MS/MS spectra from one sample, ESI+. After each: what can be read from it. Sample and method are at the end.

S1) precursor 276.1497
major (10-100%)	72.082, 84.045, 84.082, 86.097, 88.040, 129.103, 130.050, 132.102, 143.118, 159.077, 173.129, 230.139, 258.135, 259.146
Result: Small ions: 173.129 C8H17N2O2+, 143.118 C7H15N2O+, 132.102 C6H14NO2+, 129.103 C6H13N2O+, 88.040 C3H6NO2+, 86.097 C5H12N+, 84.082 C5H10N+, 84.045 C4H6NO+, 72.082 C4H10N+. Observed at 43 s.

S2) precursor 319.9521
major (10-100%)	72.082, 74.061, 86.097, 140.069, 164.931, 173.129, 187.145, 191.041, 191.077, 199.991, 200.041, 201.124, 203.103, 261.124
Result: Small ions: 86.097 C5H12N+, 74.061 C3H8NO+, 72.082 C4H10N+. Observed at 39 s.

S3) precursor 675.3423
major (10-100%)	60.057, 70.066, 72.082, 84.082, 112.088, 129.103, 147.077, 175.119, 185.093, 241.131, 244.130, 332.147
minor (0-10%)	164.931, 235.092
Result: Tentative formulas, best first: C25H51N6O15+ (score 0.24, explains 96%). Small ions: 147.077 C5H11N2O3+, 129.103 C6H13N2O+, 112.088 C5H10N3+, 84.082 C5H10N+, 72.082 C4H10N+, 70.066 C4H8N+. Observed at 41 s.

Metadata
MS platform: Q Exactive
This injection: method: C18 reverse phase, positive ESI, Q Exactive; extract: methanol-water 1:1; treatment: chemical mixture added; time: 18 h; run type: medium control
Data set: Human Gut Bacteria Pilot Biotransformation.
Keywords: biotransformation, hamburger
Accession: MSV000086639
